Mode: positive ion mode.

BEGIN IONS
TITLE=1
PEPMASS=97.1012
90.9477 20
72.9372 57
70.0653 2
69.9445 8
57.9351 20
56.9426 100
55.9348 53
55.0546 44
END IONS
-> Precursor loses C3H6 to 55.0546. Fragments with one fitting formula: 55.0546 C4H7+.

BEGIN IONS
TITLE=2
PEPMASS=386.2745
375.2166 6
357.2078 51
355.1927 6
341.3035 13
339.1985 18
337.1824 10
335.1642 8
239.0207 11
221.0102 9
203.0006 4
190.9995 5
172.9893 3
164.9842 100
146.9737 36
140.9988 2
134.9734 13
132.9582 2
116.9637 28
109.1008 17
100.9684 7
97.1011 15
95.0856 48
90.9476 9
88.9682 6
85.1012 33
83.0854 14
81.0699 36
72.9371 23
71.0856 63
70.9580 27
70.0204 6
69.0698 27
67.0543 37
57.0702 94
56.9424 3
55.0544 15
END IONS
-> Fragments with one fitting formula: 109.1008 C8H13+, 97.1011 C7H13+, 95.0856 C7H11+, 85.1012 C6H13+, 83.0854 C6H11+, 81.0699 C6H9+, 71.0856 C5H11+, 69.0698 C5H9+, 67.0543 C5H7+, 57.0702 C4H9+, 55.0544 C4H7+.

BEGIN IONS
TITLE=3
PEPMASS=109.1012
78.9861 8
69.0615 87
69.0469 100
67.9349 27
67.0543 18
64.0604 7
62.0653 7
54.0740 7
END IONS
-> Precursor loses C3H6 to 67.0543. Fragments with one fitting formula: 67.0543 C5H7+.

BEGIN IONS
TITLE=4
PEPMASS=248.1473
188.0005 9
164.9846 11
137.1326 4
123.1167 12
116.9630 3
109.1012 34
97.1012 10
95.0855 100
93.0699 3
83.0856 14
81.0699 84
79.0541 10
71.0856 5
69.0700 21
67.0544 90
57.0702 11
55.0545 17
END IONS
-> Fragments with one fitting formula: 123.1167 C9H15+, 109.1012 C8H13+, 97.1012 C7H13+, 95.0855 C7H11+, 83.0856 C6H11+, 81.0699 C6H9+, 79.0541 C6H7+, 71.0856 C5H11+, 69.0700 C5H9+, 67.0544 C5H7+, 57.0702 C4H9+, 55.0545 C4H7+. Formula candidates: C15H22NS+ 0.45.

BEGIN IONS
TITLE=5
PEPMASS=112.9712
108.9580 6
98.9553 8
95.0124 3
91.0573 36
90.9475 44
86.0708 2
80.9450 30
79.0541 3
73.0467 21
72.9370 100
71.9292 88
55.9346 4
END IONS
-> Likely inorganic or metal-containing ion.

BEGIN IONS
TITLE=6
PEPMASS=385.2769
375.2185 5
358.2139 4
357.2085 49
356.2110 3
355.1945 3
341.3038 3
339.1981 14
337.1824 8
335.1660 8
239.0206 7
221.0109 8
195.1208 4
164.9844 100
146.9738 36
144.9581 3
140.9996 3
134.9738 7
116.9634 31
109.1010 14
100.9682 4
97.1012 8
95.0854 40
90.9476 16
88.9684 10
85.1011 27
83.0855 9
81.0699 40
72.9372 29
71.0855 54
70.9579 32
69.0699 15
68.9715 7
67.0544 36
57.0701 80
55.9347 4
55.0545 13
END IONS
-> Fragments with one fitting formula: 109.1010 C8H13+, 97.1012 C7H13+, 95.0854 C7H11+, 85.1011 C6H13+, 83.0855 C6H11+, 81.0699 C6H9+, 71.0855 C5H11+, 69.0699 C5H9+, 67.0544 C5H7+, 57.0701 C4H9+, 55.0545 C4H7+.

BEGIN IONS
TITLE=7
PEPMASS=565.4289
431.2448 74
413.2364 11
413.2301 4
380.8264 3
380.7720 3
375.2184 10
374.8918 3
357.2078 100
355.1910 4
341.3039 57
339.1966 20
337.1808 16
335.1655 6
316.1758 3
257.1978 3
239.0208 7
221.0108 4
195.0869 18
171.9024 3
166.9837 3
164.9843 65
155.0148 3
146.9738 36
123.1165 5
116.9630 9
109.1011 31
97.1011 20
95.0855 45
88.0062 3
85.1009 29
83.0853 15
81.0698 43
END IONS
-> Fragments with one fitting formula: 109.1011 C8H13+, 97.1011 C7H13+, 95.0855 C7H11+, 85.1009 C6H13+, 83.0853 C6H11+, 81.0698 C6H9+.

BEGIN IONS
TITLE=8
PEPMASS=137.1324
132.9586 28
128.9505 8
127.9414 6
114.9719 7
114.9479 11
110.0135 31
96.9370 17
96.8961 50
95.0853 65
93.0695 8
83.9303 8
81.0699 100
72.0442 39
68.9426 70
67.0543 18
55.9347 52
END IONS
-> The ion is C10H17+. Some main peaks are unassigned, so the spectrum may be mixed.

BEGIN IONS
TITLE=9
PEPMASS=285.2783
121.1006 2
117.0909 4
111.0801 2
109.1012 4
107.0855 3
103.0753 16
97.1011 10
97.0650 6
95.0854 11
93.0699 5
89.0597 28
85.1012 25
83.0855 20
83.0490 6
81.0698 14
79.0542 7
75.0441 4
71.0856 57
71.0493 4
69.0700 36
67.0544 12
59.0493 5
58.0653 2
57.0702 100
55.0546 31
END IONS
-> Tentatively stearic acid, CCCCCCCCCCCCCCCCCC(=O)O or a related isomer (C18H36O2, [M+H]+). Likely class: Fatty Acyls.
Fragment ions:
  55.0546 C4H7+
  57.0702 C4H9+
  59.0493 C3H7O+
  67.0544 C5H7+
  69.0700 C5H9+
  71.0856 C5H11+
  75.0441 C3H7O2+
  79.0542 C6H7+
  81.0698 C6H9+
  83.0490 C5H7O+
  83.0855 C6H11+
  85.1012 C6H13+
  93.0699 C7H9+
  95.0854 C7H11+
  97.0650 C6H9O+
  97.1011 C7H13+
  103.0753 C5H11O2+
Possible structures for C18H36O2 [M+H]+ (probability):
  stearic acid, CCCCCCCCCCCCCCCCCC(=O)O, p=0.52
  ethyl hexadecanoate, CCCCCCCCCCCCCCCC(=O)OCC, p=0.06
  not listed, p=0.42

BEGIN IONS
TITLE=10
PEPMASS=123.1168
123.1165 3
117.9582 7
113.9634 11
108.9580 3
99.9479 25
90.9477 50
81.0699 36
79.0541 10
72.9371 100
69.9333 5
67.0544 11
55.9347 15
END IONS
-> Best ion formula, uncertain: C9H15+. This spectrum alone may not be enough to confirm it. Some main peaks are unassigned, so the spectrum may be mixed.

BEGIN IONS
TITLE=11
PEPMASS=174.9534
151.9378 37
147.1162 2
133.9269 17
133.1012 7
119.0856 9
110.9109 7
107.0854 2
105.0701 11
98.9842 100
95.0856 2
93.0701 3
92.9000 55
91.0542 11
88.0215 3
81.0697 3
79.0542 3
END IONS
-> Likely inorganic or metal-containing ion.

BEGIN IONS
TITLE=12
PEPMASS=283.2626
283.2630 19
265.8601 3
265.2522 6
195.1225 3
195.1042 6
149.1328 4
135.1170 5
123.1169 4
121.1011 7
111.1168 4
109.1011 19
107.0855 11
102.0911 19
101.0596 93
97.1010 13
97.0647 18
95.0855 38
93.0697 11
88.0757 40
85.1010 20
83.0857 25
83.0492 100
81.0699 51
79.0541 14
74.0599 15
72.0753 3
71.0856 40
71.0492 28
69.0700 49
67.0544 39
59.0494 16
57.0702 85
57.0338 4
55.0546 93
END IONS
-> Ion C18H35O2+, likely [M+H]+ of C18H34O2; structure open.
Fragment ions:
  55.0546 C4H7+
  57.0702 C4H9+
  59.0494 C3H7O+
  67.0544 C5H7+
  69.0700 C5H9+
  71.0492 C4H7O+
  71.0856 C5H11+
  79.0541 C6H7+
  81.0699 C6H9+
  83.0492 C5H7O+
  83.0857 C6H11+
  85.1010 C6H13+
  93.0697 C7H9+
  95.0855 C7H11+
  97.0647 C6H9O+
  97.1010 C7H13+
  101.0596 C5H9O2+
  107.0855 C8H11+
  109.1011 C8H13+
  111.1168 C8H15+
  121.1011 C9H13+
  123.1169 C9H15+
  135.1170 C10H15+
  265.2522 C18H33O+ loss of H2O
  283.2630 precursor
Possible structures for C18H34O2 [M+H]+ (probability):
  6,10,14-trimethylpentadecane-2,4-dione, CC(=O)CC(=O)CC(C)CCCC(C)CCCC(C)C, p=0.07
  6,10,13-trimethylpentadecane-2,4-dione, CCC(C)CCC(C)CCCC(C)CC(=O)CC(C)=O, p=0.04
  not listed, p=0.89

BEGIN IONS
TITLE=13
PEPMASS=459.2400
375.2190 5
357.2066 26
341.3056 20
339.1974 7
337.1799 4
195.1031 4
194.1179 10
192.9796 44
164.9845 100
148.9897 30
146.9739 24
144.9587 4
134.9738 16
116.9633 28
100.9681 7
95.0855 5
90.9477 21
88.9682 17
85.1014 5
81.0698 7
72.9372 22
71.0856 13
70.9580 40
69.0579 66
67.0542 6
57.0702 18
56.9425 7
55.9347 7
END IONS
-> Fragments with one fitting formula: 85.1014 C6H13+, 81.0698 C6H9+, 71.0856 C5H11+, 67.0542 C5H7+, 57.0702 C4H9+.

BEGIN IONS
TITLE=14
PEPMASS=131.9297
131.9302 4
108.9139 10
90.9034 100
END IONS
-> Likely inorganic or metal-containing ion.

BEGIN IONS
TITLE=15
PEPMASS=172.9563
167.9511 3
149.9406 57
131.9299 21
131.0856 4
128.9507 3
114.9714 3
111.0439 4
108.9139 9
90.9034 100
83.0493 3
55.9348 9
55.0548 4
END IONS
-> Likely inorganic or metal-containing ion.
